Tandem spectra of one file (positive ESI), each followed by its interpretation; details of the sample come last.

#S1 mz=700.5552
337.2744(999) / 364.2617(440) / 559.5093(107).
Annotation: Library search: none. Tentative formulas, best first: C43H74NO6+ (97% of fragment height). Retention time: 406 s.

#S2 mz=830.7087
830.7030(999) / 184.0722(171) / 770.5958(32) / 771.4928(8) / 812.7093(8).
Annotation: Likely the lipid PC O-40:1 (C48H96NO7P, [M+H]+). (p = 0.80). Retention time: 537 s.
Annotated peaks: 184.0722 C5H15NO4P+; 830.7030 C48H97NO7P+ (precursor)

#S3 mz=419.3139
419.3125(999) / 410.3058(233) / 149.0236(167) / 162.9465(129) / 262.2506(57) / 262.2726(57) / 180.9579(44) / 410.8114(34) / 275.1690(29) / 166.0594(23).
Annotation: Best ion formula, uncertain: C26H43O4+. This spectrum alone may not be enough to confirm it. Retention time: 461 s.

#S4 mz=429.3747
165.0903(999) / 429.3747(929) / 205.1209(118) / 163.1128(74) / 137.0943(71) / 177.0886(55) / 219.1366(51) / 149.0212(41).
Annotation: Ion formula C29H49O2+; adduct and structure open. This scan alone may not settle the call. (p = 0.94). Retention time: 451 s.
Annotated peaks: 165.0903 C10H13O2+; 205.1209 C13H17O2+; 219.1366 C14H19O2+; 429.3747 C29H49O2+ (precursor)

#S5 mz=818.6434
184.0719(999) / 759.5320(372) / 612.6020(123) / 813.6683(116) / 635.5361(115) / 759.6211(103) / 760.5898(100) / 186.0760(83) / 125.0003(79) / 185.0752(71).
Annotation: Best ion formula, uncertain: C47H90NNaO6P+. This ion alone may not settle the call. (p = 0.58). Retention time: 462 s.

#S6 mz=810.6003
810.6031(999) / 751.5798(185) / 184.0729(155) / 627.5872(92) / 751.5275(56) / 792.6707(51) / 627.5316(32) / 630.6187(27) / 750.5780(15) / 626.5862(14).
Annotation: Best ion formula, uncertain: C46H85NO8P+. This spectrum alone may not be enough to confirm it. (p = 0.63). Retention time: 483 s.
Annotated peaks: 184.0729 C5H15NO4P+; 626.5862 C42H76NO2+; 627.5316 C41H71O4+; 627.5872 C39H79O5+; 630.6187 C42H80NO2+; 750.5780 C44H81NO6P+ (loss of C2H4O2); 751.5275 C43H76O8P+ (loss of C3H9N); 810.6031 C46H85NO8P+ (precursor)

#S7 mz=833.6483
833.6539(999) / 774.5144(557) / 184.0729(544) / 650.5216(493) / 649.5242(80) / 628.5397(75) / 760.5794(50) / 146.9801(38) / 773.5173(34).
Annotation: Best ion formula, uncertain: C49H90N2O6P+. Retention time: 402 s.

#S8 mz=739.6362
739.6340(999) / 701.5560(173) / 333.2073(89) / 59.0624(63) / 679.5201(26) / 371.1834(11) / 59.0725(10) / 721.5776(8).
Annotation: Best ion formula, uncertain: C47H83N2O4+. This ion alone may not settle the call. Retention time: 524 s.

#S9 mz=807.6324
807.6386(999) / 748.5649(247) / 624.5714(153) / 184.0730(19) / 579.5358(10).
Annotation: Ion formula C45H89N2NaO6P+; adduct and structure open. Retention time: 437 s.

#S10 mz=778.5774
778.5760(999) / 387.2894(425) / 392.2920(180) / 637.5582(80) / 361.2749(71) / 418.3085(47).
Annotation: Tentatively the lipid PE O-40:6 (C45H80NO7P, [M+H]+). (p = 0.55). Retention time: 442 s.
Annotated peaks: 387.2894 C25H39O3+; 637.5582 C43H73O3+; 778.5760 C45H81NO7P+ (precursor)

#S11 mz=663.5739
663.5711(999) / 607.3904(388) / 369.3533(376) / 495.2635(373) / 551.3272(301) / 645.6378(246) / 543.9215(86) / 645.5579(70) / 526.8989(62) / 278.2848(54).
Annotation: Ion formula C45H75O3+; adduct and structure open. This scan alone may not settle the call. Retention time: 513 s.

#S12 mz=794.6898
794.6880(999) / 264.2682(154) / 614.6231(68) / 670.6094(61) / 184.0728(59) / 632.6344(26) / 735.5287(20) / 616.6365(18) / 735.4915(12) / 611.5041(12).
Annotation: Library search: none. No formula scored well. Mass differences fit C6H10O5 to 632.6344, C6H12O6 to 614.6231. Retention time: 507 s.

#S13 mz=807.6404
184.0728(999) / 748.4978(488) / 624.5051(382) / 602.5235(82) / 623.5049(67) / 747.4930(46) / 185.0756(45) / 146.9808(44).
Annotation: Tentatively the lipid SM 42:5;O2 (C47H87N2O6P, [M+H]+). (p = 0.69). Retention time: 396 s.
Annotated peaks: 184.0728 C5H15NO4P+; 602.5235 C35H73NO4P+

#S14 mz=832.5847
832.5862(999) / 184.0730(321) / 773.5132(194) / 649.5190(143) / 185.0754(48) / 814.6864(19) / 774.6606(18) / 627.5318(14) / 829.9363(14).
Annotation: Best ion formula, uncertain: C46H84NNaO8P+. Class: Glycerophospholipids. (p = 0.61). Retention time: 452 s.

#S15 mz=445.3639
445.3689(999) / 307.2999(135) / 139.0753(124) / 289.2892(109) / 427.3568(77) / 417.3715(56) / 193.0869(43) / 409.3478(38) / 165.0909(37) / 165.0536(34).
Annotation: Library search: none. Tentative formulas, best first: C24H49N2O5+ (56% of fragment height). The first would be C24H48N2O5 as [M+H]+. Assuming C24H49N2O5+: assigned ions: 307.2999 C21H39O+, 289.2892 C21H37+, 165.0909 C10H13O2+, 165.0536 C9H9O3+, 139.0753 C8H11O2+. Retention time: 408 s.

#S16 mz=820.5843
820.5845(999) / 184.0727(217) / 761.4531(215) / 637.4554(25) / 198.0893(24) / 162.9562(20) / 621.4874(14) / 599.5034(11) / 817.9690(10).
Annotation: Best ion formula, uncertain: C47H83NO8P+. (p = 0.82). Retention time: 374 s.
Annotated peaks: 184.0727 C5H15NO4P+; 198.0893 C6H17NO4P+; 599.5034 C39H67O4+; 637.4554 C37H66O6P+; 820.5845 C47H83NO8P+ (precursor)

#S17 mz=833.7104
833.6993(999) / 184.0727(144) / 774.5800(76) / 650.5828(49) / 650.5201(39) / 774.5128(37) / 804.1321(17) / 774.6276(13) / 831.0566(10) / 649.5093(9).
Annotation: Likely formula C47H97N2O7P ([M+H]+, ion C47H98N2O7P+). (p = 0.90). Retention time: 486 s.
Annotated peaks: 184.0727 C5H15NO4P+; 650.5828 C37H81NO5P+; 833.6993 C47H98N2O7P+ (precursor)

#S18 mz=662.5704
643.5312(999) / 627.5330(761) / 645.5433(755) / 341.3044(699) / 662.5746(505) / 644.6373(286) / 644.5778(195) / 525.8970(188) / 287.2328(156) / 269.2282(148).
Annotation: Ion formula C41H76NO5+; adduct and structure open. (p = 1.00). Retention time: 488 s.
Annotated peaks: 341.3044 C21H41O3+; 627.5330 C41H71O4+ (loss of H2O + NH3); 645.5433 C41H73O5+ (loss of NH3); 662.5746 C41H76NO5+ (precursor)

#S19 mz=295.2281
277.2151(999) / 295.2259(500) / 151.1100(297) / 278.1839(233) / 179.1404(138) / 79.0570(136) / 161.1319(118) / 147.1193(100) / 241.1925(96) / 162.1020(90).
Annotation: Best ion formula, uncertain: C18H31O3+. This scan alone may not settle the call. (p = 0.86). Retention time: 513 s.
Annotated peaks: 161.1319 C12H17+; 277.2151 C18H29O2+ (loss of H2O); 295.2259 C18H31O3+ (precursor)

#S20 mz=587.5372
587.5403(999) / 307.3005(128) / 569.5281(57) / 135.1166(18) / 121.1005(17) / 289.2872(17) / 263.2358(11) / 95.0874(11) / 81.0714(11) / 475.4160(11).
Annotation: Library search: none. Tentative formulas, best first: C39H71O3+ (61% of fragment height). The first would be C39H70O3 as [M+H]+. Assuming C39H71O3+: fragments: 569.5281 C39H69O2+, 475.4160 C31H55O3+, 307.3005 C21H39O+, 289.2872 C21H37+, 263.2358 C18H31O+, 135.1166 C10H15+, 121.1005 C9H13+. Retention time: 444 s.

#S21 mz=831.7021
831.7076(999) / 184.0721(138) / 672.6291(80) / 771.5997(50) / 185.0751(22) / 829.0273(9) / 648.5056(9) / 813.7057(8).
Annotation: Tentatively the lipid PC O-40:1 (C48H96NO7P, [M+H]+). The selected precursor is its M+1 isotope peak. (p = 0.69). Retention time: 532 s.

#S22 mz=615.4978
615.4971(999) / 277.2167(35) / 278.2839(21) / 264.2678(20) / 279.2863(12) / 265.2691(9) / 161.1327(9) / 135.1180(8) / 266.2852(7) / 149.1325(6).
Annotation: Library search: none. No formula scored well. Small ions: 161.1327 C12H17+, 149.1325 C11H17+. Retention time: 529 s.

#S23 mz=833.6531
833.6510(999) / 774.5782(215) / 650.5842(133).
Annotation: Lipid SM 42:3;O2 (C47H91N2O6P, [M+Na]+); chains and positions are not fixed. (p = 1.00). Retention time: 442 s.
Annotated peaks: 774.5782 C44H82NNaO6P+ (loss of C3H9N); 833.6510 C47H91N2NaO6P+ (precursor)

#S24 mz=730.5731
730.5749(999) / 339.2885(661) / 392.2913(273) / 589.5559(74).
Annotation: Tentatively the lipid PE O-36:2 (C41H80NO7P, [M+H]+). (p = 0.55). Retention time: 466 s.
Annotated peaks: 339.2885 C21H39O3+; 589.5559 C39H73O3+; 730.5749 C41H81NO7P+ (precursor)

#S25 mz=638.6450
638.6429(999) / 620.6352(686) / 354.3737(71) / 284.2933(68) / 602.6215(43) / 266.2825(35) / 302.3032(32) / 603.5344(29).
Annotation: Likely the lipid Cer 41:0;O2 (C41H83NO3, [M+H]+). (p = 0.80). Retention time: 533 s.
Annotated peaks: 266.2825 C18H36N+; 284.2933 C18H38NO+; 302.3032 C18H40NO2+; 354.3737 C23H48NO+; 602.6215 C41H80NO+ (loss of 2 H2O); 620.6352 C41H82NO2+ (loss of H2O); 638.6429 C41H84NO3+ (precursor)

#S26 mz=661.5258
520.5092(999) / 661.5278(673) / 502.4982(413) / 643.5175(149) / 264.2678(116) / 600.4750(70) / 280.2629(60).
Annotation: Likely the lipid PE-Cer 34:1;O2 (C36H73N2O6P, [M+H]+). (p = 0.73). Retention time: 357 s.
Annotated peaks: 264.2678 C18H34N+; 280.2629 C18H34NO+; 502.4982 C34H64NO+; 520.5092 C34H66NO2+; 600.4750 C34H67NO5P+ (loss of C2H7NO); 643.5175 C36H72N2O5P+ (loss of H2O); 661.5278 C36H74N2O6P+ (precursor)

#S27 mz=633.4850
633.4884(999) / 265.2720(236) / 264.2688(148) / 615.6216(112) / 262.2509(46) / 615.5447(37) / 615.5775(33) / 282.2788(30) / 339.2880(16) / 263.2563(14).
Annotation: Ion formula C37H70KO5+; adduct and structure open. This ion alone may not settle the call. Retention time: 485 s.

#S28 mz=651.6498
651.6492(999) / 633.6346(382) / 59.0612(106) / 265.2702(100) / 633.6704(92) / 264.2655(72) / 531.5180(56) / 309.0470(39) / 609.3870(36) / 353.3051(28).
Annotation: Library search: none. No formula scored well. Mass differences fit H2O to 633.6346. Small ions: 59.0612 C2H7N2+. Retention time: 496 s.

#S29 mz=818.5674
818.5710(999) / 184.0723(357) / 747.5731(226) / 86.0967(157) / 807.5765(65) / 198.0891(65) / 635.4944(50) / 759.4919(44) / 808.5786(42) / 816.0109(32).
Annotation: Best ion formula, uncertain: C47H81NO8P+. Retention time: 366 s.
Annotated peaks: 86.0967 C5H12N+; 184.0723 C5H15NO4P+; 198.0891 C6H17NO4P+; 759.4919 C44H72O8P+ (loss of C3H9N); 818.5710 C47H81NO8P+ (precursor)

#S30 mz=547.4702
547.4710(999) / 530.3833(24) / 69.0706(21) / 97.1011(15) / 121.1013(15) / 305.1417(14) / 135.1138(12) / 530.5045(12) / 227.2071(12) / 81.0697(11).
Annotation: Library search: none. No formula scored well. Small ions: 121.1013 C9H13+, 97.1011 C7H13+, 81.0697 C6H9+, 69.0706 C5H9+. Retention time: 533 s.

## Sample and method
Run type: pooled QC
Method: QTOF positive mode
Dataset: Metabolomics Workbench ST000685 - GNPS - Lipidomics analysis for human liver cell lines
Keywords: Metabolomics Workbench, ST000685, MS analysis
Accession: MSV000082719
